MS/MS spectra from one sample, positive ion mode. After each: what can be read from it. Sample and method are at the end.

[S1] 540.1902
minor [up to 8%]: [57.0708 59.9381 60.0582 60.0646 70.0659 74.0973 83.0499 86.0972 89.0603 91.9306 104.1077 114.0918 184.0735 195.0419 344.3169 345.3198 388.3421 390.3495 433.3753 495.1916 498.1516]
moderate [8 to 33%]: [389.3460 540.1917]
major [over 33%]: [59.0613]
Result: Low-mass fragments fit 74.0973 C4H12N+, 59.0613 C2H7N2+. Eluted at 2.2 min.

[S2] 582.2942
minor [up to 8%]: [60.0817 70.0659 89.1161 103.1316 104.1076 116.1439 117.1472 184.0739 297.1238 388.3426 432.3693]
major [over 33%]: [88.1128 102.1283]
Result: Low-mass fragments fit 116.1439 C7H18N+, 102.1283 C6H16N+, 88.1128 C5H14N+. Eluted at 2.2 min.

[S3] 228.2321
minor [up to 8%]: [55.0550 [C4H7+] 57.0707 [C4H9+] 60.0817 [C3H10N+] 67.0550 [C5H7+] 69.0706 [C5H9+] 70.0658 [C4H8N+] 71.0862 [C5H11+] 81.0707 [C6H9+] 83.0861 [C6H11+] 91.9289 91.9348 97.1018 [C7H13+] 102.9709 106.0658 121.1012 [C9H13+] 133.1011 143.9973 151.1483 [C11H19+ loss of C3H11NO] 175.1485 184.0998 185.1026 186.0585 193.1585]
moderate [8 to 33%]: [84.9604 88.0763 [C4H10NO+] 95.0861 [C7H11+] 109.1017 [C8H13+]]
major [over 33%]: [228.2324 [C14H30NO+ (precursor)]]
Result: Ion C14H30NO+, likely [M+H]+ of C14H29NO; structure open. Confidence 0.84. Eluted at 2.3 min.
Chance of each structure for C14H29NO [M+H]+: Tetradecanamide, CCCCCCCCCCCCCC(N)=O, p=0.11 | N-dodecylacetamide, CCCCCCCCCCCCNC(C)=O, p=0.03 | not listed, p=0.86

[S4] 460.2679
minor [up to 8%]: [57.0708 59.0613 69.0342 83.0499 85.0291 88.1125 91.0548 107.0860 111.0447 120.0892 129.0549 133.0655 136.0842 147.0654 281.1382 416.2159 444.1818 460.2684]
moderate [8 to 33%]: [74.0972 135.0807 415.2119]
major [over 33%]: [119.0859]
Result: Neutral losses: C2H7N to 415.2119. Low-mass fragments fit 119.0859 C9H11+, 107.0860 C8H11+, 74.0972 C4H12N+. Eluted at 2.3 min.

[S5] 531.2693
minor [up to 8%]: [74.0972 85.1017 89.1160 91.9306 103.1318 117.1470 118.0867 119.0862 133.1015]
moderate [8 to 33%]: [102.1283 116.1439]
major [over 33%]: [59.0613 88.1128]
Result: Low-mass fragments fit 119.0862 C9H11+, 116.1439 C7H18N+, 102.1283 C6H16N+, 88.1128 C5H14N+, 59.0613 C2H7N2+. Eluted at 2.3 min.

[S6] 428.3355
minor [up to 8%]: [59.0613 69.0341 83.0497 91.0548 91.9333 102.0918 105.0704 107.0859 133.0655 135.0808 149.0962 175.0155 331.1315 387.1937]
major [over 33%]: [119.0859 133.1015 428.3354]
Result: Tentative formulas, best first: C24H46NO5+ 0.47. Low-mass fragments fit 133.1015 C10H13+, 119.0859 C9H11+. Eluted at 2.3 min.

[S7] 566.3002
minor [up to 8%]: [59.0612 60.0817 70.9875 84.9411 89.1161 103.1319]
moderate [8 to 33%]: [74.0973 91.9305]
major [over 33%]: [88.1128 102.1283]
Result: Low-mass fragments fit 102.1283 C6H16N+, 88.1128 C5H14N+, 74.0973 C4H12N+. Eluted at 2.3 min.

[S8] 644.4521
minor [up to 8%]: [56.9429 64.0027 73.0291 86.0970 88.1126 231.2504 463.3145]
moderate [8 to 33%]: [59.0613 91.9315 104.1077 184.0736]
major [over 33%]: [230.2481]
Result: Low-mass fragments fit 104.1077 C5H14NO+, 59.0613 C2H7N2+. Eluted at 2.5 min.

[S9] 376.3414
minor [up to 8%]: [51.0044 57.0708 [C4H9+] 66.0587 70.0658 [C4H8N+] 80.9215 80.9488 81.1024 88.0768 [C4H10NO+] 91.9315 102.0922 [C5H12NO+] 146.1174 [C7H16NO2+] 224.9852 227.2003 293.7251 300.2907 [C18H38NO2+ loss of C3H8O2] 309.3284]
moderate [8 to 33%]: [59.0613 270.2791 [C17H36NO+] 314.3053 [C19H40NO2+ loss of C2H6O2]]
major [over 33%]: [376.3436 [C21H46NO4+ (precursor)]]
Result: Ion C21H46NO4+, likely [M+H]+ of C21H45NO4; structure open. Confidence 0.87. Eluted at 2.5 min.
Chance of each structure for C21H45NO4 [M+H]+: CCCCCCCCCCCCCN(CCOCCO)CCOCCO (in silico), p=0.20 | not listed, p=0.80

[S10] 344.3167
minor [up to 8%]: [57.0707 [C4H9+] 59.0612 60.0816 [C3H10N+] 70.0658 [C4H8N+] 84.0814 [C5H10N+] 89.0602 91.9316 114.0919 [C6H12NO+] 123.1170 130.0862 [C6H12NO2+] 163.0750 176.1277 [C8H18NO3+] 183.1730 190.1436 [C9H20NO3+] 256.2626 278.9724 302.1458 315.9806 327.2008]
moderate [8 to 33%]: [85.0291 [C4H5O2+]]
major [over 33%]: [344.3161 [C20H42NO3+ (precursor)]]
Result: Best ion formula, uncertain: C20H42NO3+. This scan alone may not settle the call. Confidence 0.88. Eluted at 2.6 min.

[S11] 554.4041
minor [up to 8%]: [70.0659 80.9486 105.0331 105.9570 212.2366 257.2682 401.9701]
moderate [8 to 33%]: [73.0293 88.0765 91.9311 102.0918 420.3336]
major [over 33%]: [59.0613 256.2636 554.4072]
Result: Low-mass fragments fit 88.0765 C4H10NO+, 73.0293 C3H5O2+, 70.0659 C4H8N+, 59.0613 C2H7N2+. Eluted at 2.6 min.

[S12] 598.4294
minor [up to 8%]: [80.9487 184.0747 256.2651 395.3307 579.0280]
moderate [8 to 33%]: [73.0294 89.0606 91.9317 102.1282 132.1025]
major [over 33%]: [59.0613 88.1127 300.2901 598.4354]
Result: Low-mass fragments fit 102.1282 C6H16N+, 89.0606 C4H9O2+, 88.1127 C5H14N+, 73.0294 C3H5O2+, 59.0613 C2H7N2+. Eluted at 2.6 min.

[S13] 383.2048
minor [up to 8%]: [59.0502 [C3H7O+] 83.0866 [C6H11+] 87.0452 [C4H7O2+] 95.0865 [C7H11+] 107.0862 [C8H11+] 119.0859 [C9H11+] 140.8210 188.1110 193.2315 215.2195 281.0955 316.0434]
moderate [8 to 33%]: [59.0615 91.9298]
major [over 33%]: [81.0708 [C6H9+] 103.0758 [C5H11O2+] 383.2039 [C18H32NaO7+ (precursor)]]
Result: [M+Na]+ of C18H32O7; best candidate, uncertain: Tributyl citrate, CCCCOC(=O)CC(O)(CC(=O)OCCCC)C(=O)OCCCC. This scan alone may not settle the call. Confidence 0.57. Eluted at 2.6 min.
Chance of each structure for C18H32O7 [M+Na]+: Tributyl citrate, CCCCOC(=O)CC(O)(CC(=O)OCCCC)C(=O)OCCCC, p=0.57 | not listed, p=0.43

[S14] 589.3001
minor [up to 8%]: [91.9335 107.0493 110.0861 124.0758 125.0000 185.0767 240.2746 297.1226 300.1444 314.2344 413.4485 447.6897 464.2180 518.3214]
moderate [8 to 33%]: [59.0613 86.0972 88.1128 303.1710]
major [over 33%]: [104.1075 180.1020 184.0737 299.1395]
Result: Low-mass fragments fit 104.1075 C5H14NO+, 88.1128 C5H14N+, 86.0972 C5H12N+, 59.0613 C2H7N2+. Often a marker: 104.1075 (choline); isomers are possible. Eluted at 2.7 min.

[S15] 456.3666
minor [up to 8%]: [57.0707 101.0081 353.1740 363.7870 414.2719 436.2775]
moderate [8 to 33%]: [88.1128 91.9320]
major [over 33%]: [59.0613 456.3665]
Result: Low-mass fragments fit 88.1128 C5H14N+, 59.0613 C2H7N2+. Eluted at 2.8 min.

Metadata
Organism or sample type: Homo sapiens
Mass spectrometer: Q-Exactive
Preparation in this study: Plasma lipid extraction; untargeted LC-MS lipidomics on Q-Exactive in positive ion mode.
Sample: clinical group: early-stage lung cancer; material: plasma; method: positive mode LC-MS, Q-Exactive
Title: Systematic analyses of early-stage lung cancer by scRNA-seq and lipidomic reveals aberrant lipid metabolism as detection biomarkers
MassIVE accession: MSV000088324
